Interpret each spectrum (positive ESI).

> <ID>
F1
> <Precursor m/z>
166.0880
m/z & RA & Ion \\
91.0542 & 8 & C7H7+ loss of C2H5NO2 \\
93.0700 & 4 &  \\
102.0464 & 4 &  \\
103.0543 & 100 & C8H7+ loss of CH5NO2 \\
104.0584 & 16 &  \\
107.0499 & 2 &  \\
118.0661 & 5 & C8H8N+ loss of CH4O2 \\
119.0726 & 6 &  \\
120.0815 & 87 & C8H10N+ loss of CH2O2 \\
121.0835 & 6 &  \\
122.0880 & 3 &  \\
Result: [M+H]+ of C9H11NO2; best candidate, uncertain: Phenylalanine, NC(Cc1ccccc1)C(=O)O. Confidence 0.51. Elutes at 7.2 min.
Chance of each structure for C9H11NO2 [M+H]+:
  Phenylalanine, NC(Cc1ccccc1)C(=O)O: 0.51
  none of these: 0.49

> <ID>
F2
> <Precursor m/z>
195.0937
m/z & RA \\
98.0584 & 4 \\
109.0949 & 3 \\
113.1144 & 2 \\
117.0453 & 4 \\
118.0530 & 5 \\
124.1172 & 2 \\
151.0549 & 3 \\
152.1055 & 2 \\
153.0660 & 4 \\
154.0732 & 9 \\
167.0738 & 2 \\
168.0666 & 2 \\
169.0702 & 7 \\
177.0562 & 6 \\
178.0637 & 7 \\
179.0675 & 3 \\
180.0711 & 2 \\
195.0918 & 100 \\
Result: Ion formula probably C13H11N2+. Elutes at 16.8 min.

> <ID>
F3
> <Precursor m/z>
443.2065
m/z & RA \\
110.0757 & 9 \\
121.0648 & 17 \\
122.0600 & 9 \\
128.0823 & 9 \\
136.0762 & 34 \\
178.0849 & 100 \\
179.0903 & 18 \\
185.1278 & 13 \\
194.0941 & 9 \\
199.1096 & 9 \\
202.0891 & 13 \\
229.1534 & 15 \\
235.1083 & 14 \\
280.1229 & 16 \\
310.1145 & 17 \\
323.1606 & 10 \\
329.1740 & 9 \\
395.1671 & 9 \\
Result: No confident formula. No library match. Elutes at 16.8 min.

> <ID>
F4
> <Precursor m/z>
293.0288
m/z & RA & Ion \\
97.0367 & 8 &  \\
98.9840 & 100 & H4O4P+ \\
100.0089 & 7 &  \\
105.0174 & 11 & C3H5O4+ \\
111.0062 & 6 & C5H3O3+ \\
113.0250 & 16 & C5H5O3+ \\
120.0811 & 6 &  \\
123.0074 & 9 &  \\
129.0183 & 9 & C5H5O4+ \\
131.0319 & 23 &  \\
136.9316 & 14 &  \\
141.0183 & 31 & C6H5O4+ \\
142.0230 & 6 &  \\
159.0296 & 15 & C6H7O5+ \\
172.9496 & 7 & CH2O8P+ \\
177.0386 & 8 &  \\
188.9267 & 7 &  \\
190.9628 & 8 &  \\
Result: Ion formula probably C6H14O11P+. Confidence 0.80. Elutes at 4.1 min.

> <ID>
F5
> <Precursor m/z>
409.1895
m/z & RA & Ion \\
110.0750 & 6 &  \\
113.1017 & 7 &  \\
118.0670 & 8 &  \\
129.1028 & 10 & C6H13N2O+ \\
136.0743 & 8 &  \\
146.0595 & 40 & C9H8NO+ \\
159.0922 & 6 & C10H11N2+ \\
170.0595 & 6 & C11H8NO+ \\
187.1090 & 7 & C8H15N2O3+ \\
188.0702 & 100 & C11H10NO2+ \\
189.0730 & 12 &  \\
195.0885 & 6 & C8H11N4O2+ \\
201.1309 & 6 &  \\
205.0990 & 19 & C11H13N2O2+ \\
213.1267 & 6 & C15H17O+ \\
224.1840 & 9 &  \\
322.1896 & 10 & C20H24N3O+ loss of C2HNO3 \\
350.1397 & 6 & C21H20NO4+ loss of CH5N3 \\
Result: C22H25N4O4+; most likely C22H24N4O4 as [M+H]+. No structure assigned. Confidence 0.76. Elutes at 15.8 min.

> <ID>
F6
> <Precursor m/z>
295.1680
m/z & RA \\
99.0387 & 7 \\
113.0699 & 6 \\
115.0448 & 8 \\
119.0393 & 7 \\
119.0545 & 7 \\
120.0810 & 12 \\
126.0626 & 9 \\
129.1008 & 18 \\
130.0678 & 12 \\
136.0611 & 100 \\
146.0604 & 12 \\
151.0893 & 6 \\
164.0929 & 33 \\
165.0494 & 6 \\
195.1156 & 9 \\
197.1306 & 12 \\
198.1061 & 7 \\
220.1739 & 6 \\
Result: By mass alone: 120.0810 C8H10N+. No confident formula. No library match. Elutes at 15.1 min.

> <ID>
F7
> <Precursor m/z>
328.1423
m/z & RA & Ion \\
97.0290 & 14 & C5H5O2+ \\
99.0428 & 13 & C5H7O2+ \\
110.0716 & 16 &  \\
112.0407 & 19 & C5H6NO2+ \\
120.0823 & 100 & C8H10N+ \\
130.0656 & 14 & C9H8N+ \\
132.0810 & 97 & C9H10N+ \\
143.0574 & 25 &  \\
144.0802 & 17 & C10H10N+ \\
166.0860 & 14 & C9H12NO2+ \\
168.0813 & 13 & C12H10N+ \\
174.0890 & 18 &  \\
182.0988 & 15 &  \\
202.0892 & 14 &  \\
210.0928 & 13 & C14H12NO+ \\
246.1139 & 24 & C14H16NO3+ loss of CH6O4 \\
264.1247 & 48 & C14H18NO4+ loss of CH2O2 + H2O \\
265.1263 & 18 &  \\
Result: Ion formula probably C15H22NO7+. Confidence 0.54. Elutes at 14.5 min.

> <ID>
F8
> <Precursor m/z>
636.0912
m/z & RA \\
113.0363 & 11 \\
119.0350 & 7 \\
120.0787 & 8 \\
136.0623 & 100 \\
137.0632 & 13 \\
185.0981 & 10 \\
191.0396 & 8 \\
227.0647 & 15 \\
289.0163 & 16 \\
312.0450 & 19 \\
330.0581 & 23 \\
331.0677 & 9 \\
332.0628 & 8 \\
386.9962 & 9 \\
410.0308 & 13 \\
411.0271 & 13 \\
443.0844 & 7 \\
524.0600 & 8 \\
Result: Ion formula probably C19H24N7O14P2+. Likely class: Purine nucleotides. Confidence 0.59. Elutes at 14.0 min.

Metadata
Organism or sample type: Pseudomonas aeruginosa
Instrument: maXis
Preparation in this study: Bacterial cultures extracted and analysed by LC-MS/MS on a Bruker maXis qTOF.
Treatment: phenazine-1-carboxylic acid
Strain: PAO1 phzF2 transposon mutant
Genotype: phzF2 transposon insertion mutant
Title: Paeruginosa PAO1 - PhzF2 metabolomics
